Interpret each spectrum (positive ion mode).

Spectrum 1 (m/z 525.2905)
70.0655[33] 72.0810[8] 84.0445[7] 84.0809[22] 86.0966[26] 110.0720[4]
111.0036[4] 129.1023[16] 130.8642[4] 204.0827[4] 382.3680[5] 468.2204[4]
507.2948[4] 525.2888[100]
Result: Low-mass fragments fit 86.0966 C5H12N+, 84.0809 C5H10N+, 70.0655 C4H8N+. Often a marker: 86.0966 (leucine or isoleucine immonium), 84.0809 (lysine or pipecolate immonium), 70.0655 (proline immonium); isomers are possible. Retention time: 169 s.

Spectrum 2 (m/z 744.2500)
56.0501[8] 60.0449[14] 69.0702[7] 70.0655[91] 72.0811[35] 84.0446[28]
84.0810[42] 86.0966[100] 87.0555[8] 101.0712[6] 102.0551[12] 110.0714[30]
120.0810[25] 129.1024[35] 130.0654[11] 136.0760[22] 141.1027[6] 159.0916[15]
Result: Low-mass fragments fit 86.0966 C5H12N+, 84.0810 C5H10N+, 70.0655 C4H8N+. Often a marker: 86.0966 (leucine or isoleucine immonium), 84.0810 (lysine or pipecolate immonium), 70.0655 (proline immonium); isomers are possible. Retention time: 266 s.

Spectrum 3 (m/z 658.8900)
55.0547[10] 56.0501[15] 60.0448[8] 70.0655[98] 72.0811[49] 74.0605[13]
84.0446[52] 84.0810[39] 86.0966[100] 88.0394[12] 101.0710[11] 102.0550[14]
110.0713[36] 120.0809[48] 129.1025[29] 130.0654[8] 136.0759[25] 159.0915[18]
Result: Low-mass fragments fit 86.0966 C5H12N+, 84.0446 C4H6NO+, 70.0655 C4H8N+. Often a marker: 86.0966 (leucine or isoleucine immonium), 84.0446 (glutamate or glutamine fragment), 70.0655 (proline immonium); isomers are possible. Retention time: 286 s.

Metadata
Species: Mus musculus
Acquired on: Q Exactive
Study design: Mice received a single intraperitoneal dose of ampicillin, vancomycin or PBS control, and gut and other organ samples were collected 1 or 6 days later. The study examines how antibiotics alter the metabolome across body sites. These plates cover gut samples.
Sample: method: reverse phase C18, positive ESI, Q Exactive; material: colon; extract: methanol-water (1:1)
Project: ABX 3D Mouse Plates 1-16
Repository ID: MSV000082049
